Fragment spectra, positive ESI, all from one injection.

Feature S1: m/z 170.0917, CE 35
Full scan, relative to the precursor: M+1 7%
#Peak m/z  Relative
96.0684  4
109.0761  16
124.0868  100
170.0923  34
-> Likely 1-Methyl-L-histidine, Cn1cnc(CC(N)C(=O)O)c1 (C7H11N3O2, [M+H]+). Class: Carboxylic acids and derivatives. Retention time: 382 s.
Assigned peaks: 109.0761 C6H9N2+ (loss of CH3NO2); 124.0868 C6H10N3+ (loss of CH2O2); 170.0923 C7H12N3O2+ precursor
Structure candidates for C7H11N3O2 [M+H]+, most likely first: 1-Methyl-L-histidine, Cn1cnc(CC(N)C(=O)O)c1 (0.79); 3-methylhistidine, Cn1cncc1CC(N)C(=O)O (0.04); other (0.17)

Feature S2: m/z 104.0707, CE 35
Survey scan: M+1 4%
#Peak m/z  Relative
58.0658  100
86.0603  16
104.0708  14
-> Likely 3-aminoisobutanoic acid, CC(CN)C(=O)O (C4H9NO2, [M+H]+). Retention time: 385 s.
Assigned peaks: 58.0658 C3H8N+ (loss of CH2O2); 86.0603 C4H8NO+ (loss of H2O); 104.0708 C4H10NO2+ precursor
Structure candidates for C4H9NO2 [M+H]+, most likely first: 3-aminoisobutanoic acid, CC(CN)C(=O)O (0.70); other (0.30)

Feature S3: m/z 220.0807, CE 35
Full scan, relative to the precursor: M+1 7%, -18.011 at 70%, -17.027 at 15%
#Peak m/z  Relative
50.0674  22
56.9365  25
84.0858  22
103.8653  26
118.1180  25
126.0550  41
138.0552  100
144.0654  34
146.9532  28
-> Tentative composition C8H14NO6+. Retention time: 389 s.
Assigned peaks: 126.0550 C6H8NO2+ (loss of C2H6O4); 138.0552 C7H8NO2+ (loss of CH6O4); 144.0654 C6H10NO3+ (loss of C2H4O3)
Structure candidates, most likely first: O=C(CO)NC1C(O)OC(CO)C(O)C1O as [M+H-H2O]+ (0.16); O=C1C(O)C(O)C2C(O)C(O)C(CO)N12 as [M+H]+ (0.07); 4-hydroxy-5-[(2-hydroxyacetyl)amino]oxane-2-carboxylic acid, O=C(CO)NC1COC(C(=O)O)CC1O as [M+H]+ (0.04); other (0.73)

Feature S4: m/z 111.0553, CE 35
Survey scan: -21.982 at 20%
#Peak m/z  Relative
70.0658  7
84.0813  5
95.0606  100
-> Tentative composition C5H7N2O+. A better scan would help confirm this. Retention time: 395 s.

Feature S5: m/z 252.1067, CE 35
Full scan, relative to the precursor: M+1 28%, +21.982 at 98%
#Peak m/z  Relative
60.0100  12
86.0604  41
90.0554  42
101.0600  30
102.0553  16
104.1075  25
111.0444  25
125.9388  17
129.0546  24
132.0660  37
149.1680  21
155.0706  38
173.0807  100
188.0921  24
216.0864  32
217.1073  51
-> Neutral losses: 2 H2O to 216.0864, CH2O2 + H2O to 188.0921, C6H10O5 to 90.0554. By mass alone: 132.0660 C5H10NO3+, 104.1075 C5H14NO+, 102.0553 C4H8NO2+, 90.0554 C3H8NO2+, 86.0604 C4H8NO+. Retention time: 398 s.

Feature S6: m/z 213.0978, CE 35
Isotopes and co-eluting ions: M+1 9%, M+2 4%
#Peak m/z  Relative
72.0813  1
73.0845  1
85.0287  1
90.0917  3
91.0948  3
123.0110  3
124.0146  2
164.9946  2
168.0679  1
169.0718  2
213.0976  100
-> Composition C7H18NO4S+; not identified further. What was isolated is the M+1 isotope of that ion. Retention time: 401 s.

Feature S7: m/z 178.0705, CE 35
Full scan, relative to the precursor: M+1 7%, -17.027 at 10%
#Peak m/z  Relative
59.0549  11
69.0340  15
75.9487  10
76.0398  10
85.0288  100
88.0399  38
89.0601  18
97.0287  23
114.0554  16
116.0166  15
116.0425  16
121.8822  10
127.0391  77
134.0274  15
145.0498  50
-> Tentative composition C6H12NO5+. Retention time: 408 s.
Assigned peaks: 69.0340 C4H5O+ (loss of C2H7NO4); 76.0398 C2H6NO2+ (loss of C4H6O3); 85.0288 C4H5O2+ (loss of C2H7NO3); 88.0399 C3H6NO2+ (loss of C3H6O3); 89.0601 C4H9O2+ (loss of C2H3NO3); 97.0287 C5H5O2+ (loss of CH7NO3); 114.0554 C5H8NO2+ (loss of CH2O2 + H2O)
Structure candidates for C6H13NO6 [M+H-H2O]+, most likely first: 2-aminooxy-6-(hydroxymethyl)oxane-3,4,5-triol, NOC1OC(CO)C(O)C(O)C1O (0.25); 2-(hydroxyamino)-6-(hydroxymethyl)oxane-3,4,5-triol, OCC1OC(NO)C(O)C(O)C1O (0.05); 6-(aminooxymethyl)oxane-2,3,4,5-tetrol, NOCC1OC(O)C(O)C(O)C1O (0.04); other (0.66)

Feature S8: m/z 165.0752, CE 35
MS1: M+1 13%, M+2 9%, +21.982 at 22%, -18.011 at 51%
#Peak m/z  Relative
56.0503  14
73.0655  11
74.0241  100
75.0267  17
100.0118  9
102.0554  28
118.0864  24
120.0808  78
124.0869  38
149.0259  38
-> By mass alone: 102.0554 C4H8NO2+, 73.0655 C4H9O+, 56.0503 C3H6N+. Retention time: 408 s.

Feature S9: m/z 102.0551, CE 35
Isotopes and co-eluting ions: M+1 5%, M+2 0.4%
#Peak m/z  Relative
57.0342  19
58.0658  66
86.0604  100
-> Composition C4H8NO2+; not identified further. Retention time: 410 s.

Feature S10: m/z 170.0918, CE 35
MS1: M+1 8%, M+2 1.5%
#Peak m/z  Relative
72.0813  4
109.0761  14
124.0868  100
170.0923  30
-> Likely 1-Methyl-L-histidine, Cn1cnc(CC(N)C(=O)O)c1 (C7H11N3O2, [M+H]+). Class: Carboxylic acids and derivatives. Retention time: 414 s.
Assigned peaks: 72.0813 C4H10N+ (loss of C3H2N2O2); 109.0761 C6H9N2+ (loss of CH3NO2); 124.0868 C6H10N3+ (loss of CH2O2); 170.0923 C7H12N3O2+ precursor
Structure candidates for C7H11N3O2 [M+H]+, most likely first: 1-Methyl-L-histidine, Cn1cnc(CC(N)C(=O)O)c1 (0.79); 3-methylhistidine, Cn1cncc1CC(N)C(=O)O (0.04); other (0.17)

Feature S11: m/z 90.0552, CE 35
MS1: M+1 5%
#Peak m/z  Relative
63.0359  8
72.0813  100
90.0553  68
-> Composition C3H8NO2+; not identified further. A better scan would help confirm this. Retention time: 417 s.

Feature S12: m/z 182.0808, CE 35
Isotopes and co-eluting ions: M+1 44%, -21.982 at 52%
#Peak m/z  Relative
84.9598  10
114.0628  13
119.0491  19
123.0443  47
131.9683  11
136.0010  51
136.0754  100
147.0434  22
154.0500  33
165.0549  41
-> Neutral losses: NH3 to 165.0549, C2H4 to 154.0500, H2O + NH3 to 147.0434, CH2O2 to 136.0754. Retention time: 420 s.

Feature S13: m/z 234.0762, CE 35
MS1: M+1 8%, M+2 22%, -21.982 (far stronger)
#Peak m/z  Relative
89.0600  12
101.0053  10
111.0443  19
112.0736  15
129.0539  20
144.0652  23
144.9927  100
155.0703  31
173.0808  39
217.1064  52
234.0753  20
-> [M+Na]+ of C7H17NO4S; best candidate, uncertain: C[N+](C)(CCO)CCCS(=O)(=O)[O-]. Class: Organic sulfonic acids and derivatives. Retention time: 421 s.
Assigned peaks: 89.0600 C4H9O2+ (loss of C3H8NNaO2S); 101.0053 C4H5OS+ (loss of C3H12NNaO3); 111.0443 C6H7O2+ (loss of CH10NNaO2S); 112.0736 C4H11NNaO+ (loss of C3H6O3S); 129.0539 C6H9O3+ (loss of CH8NNaOS); 144.0652 C6H10NO3+ (loss of CH7NaOS); 144.9927 C3H6NaO3S+ (loss of C4H11NO); 234.0753 C7H17NNaO4S+ precursor
Structure candidates for C7H17NO4S [M+Na]+, most likely first: C[N+](C)(CCO)CCCS(=O)(=O)[O-] (0.57); other (0.43)

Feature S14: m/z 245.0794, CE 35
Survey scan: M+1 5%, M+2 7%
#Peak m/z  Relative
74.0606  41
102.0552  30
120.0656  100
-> By mass alone: 120.0656 C4H10NO3+, 102.0552 C4H8NO2+, 74.0606 C3H8NO+. Retention time: 424 s.

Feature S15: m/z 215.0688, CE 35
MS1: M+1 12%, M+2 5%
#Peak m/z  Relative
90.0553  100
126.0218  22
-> Ranked ion formulas (unconfirmed): C5H15N2O5S+, score 0.68. If right, neutral C5H14N2O5S, [M+H]+. If C5H15N2O5S+: fragments: 126.0218 C2H8NO3S+, 90.0553 C3H8NO2+. Retention time: 427 s.

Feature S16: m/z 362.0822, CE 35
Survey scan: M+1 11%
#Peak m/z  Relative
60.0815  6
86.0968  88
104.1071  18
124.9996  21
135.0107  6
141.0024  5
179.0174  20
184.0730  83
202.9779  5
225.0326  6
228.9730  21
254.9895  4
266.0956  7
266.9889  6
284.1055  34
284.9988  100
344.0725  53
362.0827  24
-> Neutral losses: H2O to 344.0725. By mass alone: 104.1071 C5H14NO+, 86.0968 C5H12N+, 60.0815 C3H10N+. Retention time: 430 s.

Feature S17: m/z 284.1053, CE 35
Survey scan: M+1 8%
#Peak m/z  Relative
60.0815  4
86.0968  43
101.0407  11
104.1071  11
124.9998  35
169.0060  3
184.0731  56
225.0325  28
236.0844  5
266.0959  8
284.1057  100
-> Neutral losses: H2O to 266.0959, C3H9N to 225.0325. By mass alone: 104.1071 C5H14NO+, 86.0968 C5H12N+, 60.0815 C3H10N+. Ranked ion formulas (unconfirmed): C13H19NO4P+, score 0.39. Retention time: 430 s.

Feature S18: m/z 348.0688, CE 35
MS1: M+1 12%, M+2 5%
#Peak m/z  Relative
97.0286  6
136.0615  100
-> Likely adenosine 5'-monophosphate, Nc1ncnc2c1ncn2C1OC(COP(=O)(O)O)C(O)C1O (C10H14N5O7P, [M+H]+). Class: Purine nucleotides. Retention time: 442 s.
Assigned peaks: 97.0286 C5H5O2+
Structure candidates for C10H14N5O7P [M+H]+, most likely first: adenosine 5'-monophosphate, Nc1ncnc2c1ncn2C1OC(COP(=O)(O)O)C(O)C1O (0.78); 2'-Adenylic acid, Nc1ncnc2c1ncn2C1OC(CO)C(O)C1OP(=O)(O)O (0.04); other (0.18)

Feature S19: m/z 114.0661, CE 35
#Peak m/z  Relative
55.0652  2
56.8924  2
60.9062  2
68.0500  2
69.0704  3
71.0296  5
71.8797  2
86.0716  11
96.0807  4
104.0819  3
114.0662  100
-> Composition C4H8N3O+; not identified further. A better scan would help confirm this. Retention time: 454 s.

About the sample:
Organism or sample type: Mus musculus
Instrument: Thermo Q Exactive Orbitrap
Time: embryonic day 10
Material: fetal brain
Health: normal pregnancy (euglycemic)
Genotype: wild type dam
Treatment: 13C-glucose infusion of dam for 3 hours
Sample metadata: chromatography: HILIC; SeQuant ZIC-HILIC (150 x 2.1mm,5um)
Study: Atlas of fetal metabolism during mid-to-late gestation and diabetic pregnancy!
